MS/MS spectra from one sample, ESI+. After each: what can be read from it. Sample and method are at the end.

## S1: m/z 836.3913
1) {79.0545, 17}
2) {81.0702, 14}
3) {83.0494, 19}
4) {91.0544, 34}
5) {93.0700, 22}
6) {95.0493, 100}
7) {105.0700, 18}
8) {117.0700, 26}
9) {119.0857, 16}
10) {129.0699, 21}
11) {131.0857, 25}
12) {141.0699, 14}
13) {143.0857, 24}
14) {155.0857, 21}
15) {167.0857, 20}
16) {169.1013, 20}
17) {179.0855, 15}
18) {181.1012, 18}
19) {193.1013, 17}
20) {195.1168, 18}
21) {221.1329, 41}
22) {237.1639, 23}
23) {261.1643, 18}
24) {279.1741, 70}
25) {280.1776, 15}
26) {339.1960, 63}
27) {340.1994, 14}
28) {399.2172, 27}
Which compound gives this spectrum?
Low-mass fragments fit 169.1013 C13H13+, 155.0857 C12H11+, 143.0857 C11H11+, 141.0699 C11H9+, 131.0857 C10H11+, 129.0699 C10H9+, 119.0857 C9H11+, 117.0700 C9H9+, 105.0700 C8H9+, 93.0700 C7H9+, 91.0544 C7H7+, 81.0702 C6H9+, 79.0545 C6H7+. Observed at 215 s.

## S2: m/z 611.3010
1) {55.0549, 14} C4H7+
2) {67.0548, 13} C5H7+
3) {69.0703, 22} C5H9+
4) {81.0701, 23} C6H9+
5) {83.0494, 15} C5H7O+
6) {83.0859, 27} C6H11+
7) {87.0442, 13} C4H7O2+
8) {89.0599, 61} C4H9O2+
9) {93.0701, 12} C7H9+
10) {95.0858, 24} C7H11+
11) {97.1014, 35} C7H13+
12) {99.0442, 17} C5H7O2+
13) {107.0855, 28} C8H11+
14) {109.1014, 18} C8H13+
15) {125.0963, 45} C8H13O+
16) {127.0755, 15} C7H11O2+
17) {133.0860, 42} C6H13O3+
18) {135.0806, 15} C9H11O+
19) {147.1172, 12} C11H15+
20) {149.0966, 12} C10H13O+
21) {189.1121, 22} C9H17O4+
22) {197.0789, 24} C8H14NaO4+
23) {211.0944, 57} C9H16NaO4+
24) {227.1280, 29} C12H19O4+
25) {321.2420, 14}
26) {423.1943, 29}
27) {437.2127, 15} C21H34NaO8+
28) {611.3010, 100} C29H48NaO12+ precursor
What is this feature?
Best ion formula, uncertain: C29H48NaO12+. Observed at 213 s.

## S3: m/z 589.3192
1) {55.0548, 17} C4H7+
2) {59.0497, 11} C3H7O+
3) {67.0546, 13} C5H7+
4) {69.0703, 18} C5H9+
5) {81.0702, 15} C6H9+
6) {83.0858, 33} C6H11+
7) {89.0599, 32} C4H9O2+
8) {93.0700, 13} C7H9+
9) {95.0857, 16} C7H11+
10) {97.1014, 44} C7H13+
11) {107.0857, 21} C8H11+
12) {109.1014, 16} C8H13+
13) {111.0806, 16} C7H11O+
14) {123.0806, 18} C8H11O+
15) {125.0963, 71} C8H13O+
16) {133.0862, 15} C6H13O3+
17) {153.0910, 16} C9H13O2+
18) {171.1020, 14} C9H15O3+
19) {175.0967, 14} C8H15O4+
20) {189.1124, 53} C9H17O4+
21) {193.1227, 12} C12H17O2+
22) {213.1124, 32} C11H17O4+
23) {227.1282, 100} C12H19O4+
24) {245.1385, 45} C12H21O5+
25) {275.2007, 12} C18H27O2+
26) {293.2105, 26} C18H29O3+
27) {383.2064, 17} C20H31O7+
28) {401.2175, 18} C20H33O8+
Best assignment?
Best ion formula, uncertain: C29H49O12+. This ion alone may not settle the call. Observed at 214 s.

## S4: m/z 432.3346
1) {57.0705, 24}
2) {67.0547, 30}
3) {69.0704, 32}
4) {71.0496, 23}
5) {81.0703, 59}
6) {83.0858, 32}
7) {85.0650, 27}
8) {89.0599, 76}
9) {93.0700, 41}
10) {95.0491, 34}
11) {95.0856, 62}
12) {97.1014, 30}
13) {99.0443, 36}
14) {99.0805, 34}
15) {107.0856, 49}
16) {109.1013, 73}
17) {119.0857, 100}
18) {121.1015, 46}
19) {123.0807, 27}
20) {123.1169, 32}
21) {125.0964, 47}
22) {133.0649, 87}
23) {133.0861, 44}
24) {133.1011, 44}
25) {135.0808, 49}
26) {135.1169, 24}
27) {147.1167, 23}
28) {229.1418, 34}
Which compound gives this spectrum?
Low-mass fragments fit 147.1167 C11H15+, 135.1169 C10H15+, 133.1011 C10H13+, 123.1169 C9H15+, 121.1015 C9H13+, 119.0857 C9H11+, 109.1013 C8H13+, 107.0856 C8H11+, 97.1014 C7H13+, 95.0856 C7H11+, 93.0700 C7H9+, 89.0599 C4H9O2+, 83.0858 C6H11+, 81.0703 C6H9+, 69.0704 C5H9+, 67.0547 C5H7+, 57.0705 C4H9+. Ranked ion formulas (unconfirmed): C23H46NO6+ 0.28. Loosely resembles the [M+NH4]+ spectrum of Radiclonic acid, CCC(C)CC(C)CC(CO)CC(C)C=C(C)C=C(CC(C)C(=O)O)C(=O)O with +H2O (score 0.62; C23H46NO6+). Observed at 214 s.

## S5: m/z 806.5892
1) {55.0548, 7} C4H7+
2) {57.0704, 8} C4H9+
3) {67.0547, 5} C5H7+
4) {69.0703, 29} C5H9+
5) {71.0860, 4} C5H11+
6) {73.0652, 5} C4H9O+
7) {81.0701, 11} C6H9+
8) {83.0858, 16} C6H11+
9) {85.1014, 4}
10) {87.0443, 18} C4H7O2+
11) {89.0599, 100} C4H9O2+
12) {90.0631, 5}
13) {95.0857, 13} C7H11+
14) {97.1014, 19} C7H13+
15) {109.1014, 11} C8H13+
16) {111.1169, 17} C8H15+
17) {117.0912, 6} C6H13O2+
18) {123.1170, 5} C9H15+
19) {125.1326, 6} C9H17+
20) {131.0704, 5} C6H11O3+
21) {133.0861, 63} C6H13O3+
22) {134.0896, 3}
23) {137.1324, 4}
24) {177.1123, 16} C8H17O4+
25) {207.2110, 3}
26) {221.1385, 4} C10H21O5+
27) {227.1286, 3}
28) {447.3498, 4}
What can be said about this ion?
Best ion formula, uncertain: C39H84NO15+. A better scan would help confirm this. Observed at 213 s.

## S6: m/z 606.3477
1) {55.0548, 9} C4H7+
2) {67.0547, 9} C5H7+
3) {81.0701, 6} C6H9+
4) {83.0858, 28} C6H11+
5) {93.0700, 6} C7H9+
6) {97.1013, 35} C7H13+
7) {107.0857, 10} C8H11+
8) {111.0805, 14} C7H11O+
9) {125.0963, 54} C8H13O+
10) {135.0805, 7} C9H11O+
11) {139.0755, 10} C8H11O2+
12) {153.0913, 14} C9H13O2+
13) {157.0862, 12} C8H13O3+
14) {171.1018, 13} C9H15O3+
15) {175.0968, 22} C8H15O4+
16) {189.1123, 44} C9H17O4+
17) {213.1124, 47} C11H17O4+
18) {227.1282, 100} C12H19O4+
19) {228.1315, 11}
20) {245.1382, 15} C12H21O5+
21) {383.2069, 31} C20H31O7+
22) {384.2091, 7}
23) {397.2228, 16} C21H33O7+
24) {401.2172, 45} C20H33O8+
25) {402.2204, 8}
26) {415.2333, 21} C21H35O8+
27) {553.3003, 10} C29H45O10+ (2 H2O + NH3 lost)
28) {571.3101, 7} C29H47O11+ (H2O + NH3 lost)
Annotation?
Best ion formula, uncertain: C29H52NO12+. Observed at 213 s.

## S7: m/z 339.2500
1) {57.0705, 9} C4H9+
2) {67.0547, 14} C5H7+
3) {71.0859, 13} C5H11+
4) {81.0702, 20} C6H9+
5) {93.0701, 14} C7H9+
6) {95.0857, 20} C7H11+
7) {99.0443, 12} C5H7O2+
8) {99.0806, 13} C6H11O+
9) {105.0337, 9}
10) {107.0856, 15} C8H11+
11) {109.0650, 23} C7H9O+
12) {109.1012, 15} C8H13+
13) {121.1013, 13} C9H13+
14) {123.0807, 13} C8H11O+
15) {135.1170, 10} C10H15+
16) {137.0599, 36}
17) {138.0494, 12}
18) {151.0754, 15}
19) {151.1116, 15} C10H15O+
20) {163.0759, 15}
21) {164.0793, 9}
22) {296.2579, 13}
23) {303.1590, 21}
24) {303.1950, 9}
25) {303.2319, 10}
26) {321.1696, 21}
27) {321.2060, 10}
28) {339.2513, 100} C18H36NaO4+ precursor
Which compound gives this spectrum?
Ion C18H36NaO4+, likely [M+Na]+ of C18H36O4; structure open. This ion alone may not settle the call. Observed at 215 s.

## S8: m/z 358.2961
1) {55.0548, 37} C4H7+
2) {67.0547, 45} C5H7+
3) {69.0704, 37} C5H9+
4) {71.0859, 64} C5H11+
5) {79.0545, 37} C6H7+
6) {81.0702, 81} C6H9+
7) {83.0858, 53} C6H11+
8) {85.0649, 35} C5H9O+
9) {93.0701, 62} C7H9+
10) {95.0857, 77} C7H11+
11) {97.1013, 57} C7H13+
12) {99.0807, 61} C6H11O+
13) {107.0856, 83} C8H11+
14) {109.1014, 79} C8H13+
15) {121.1016, 55} C9H13+
16) {123.0805, 55} C8H11O+
17) {125.0962, 93} C8H13O+
18) {133.1013, 37} C10H13+
19) {135.1171, 42} C10H15+
20) {137.0962, 49} C9H13O+
21) {149.0599, 86} C9H9O2+
22) {151.1117, 35} C10H15O+
23) {153.0914, 38} C9H13O2+
24) {189.1124, 42} C9H17O4+
25) {277.2153, 88} C18H29O2+ (C2H11NO2 lost)
26) {295.2263, 100} C18H31O3+ (C2H9NO lost)
27) {305.2109, 49}
28) {341.1971, 39}
What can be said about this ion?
Best ion formula, uncertain: C20H40NO4+. Observed at 214 s.

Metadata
Source: Homo sapiens
Acquired on: Q Exactive
Material: feces
Method: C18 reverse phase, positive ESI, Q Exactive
Time: day 8
Extract: ethanol-water (9:1)
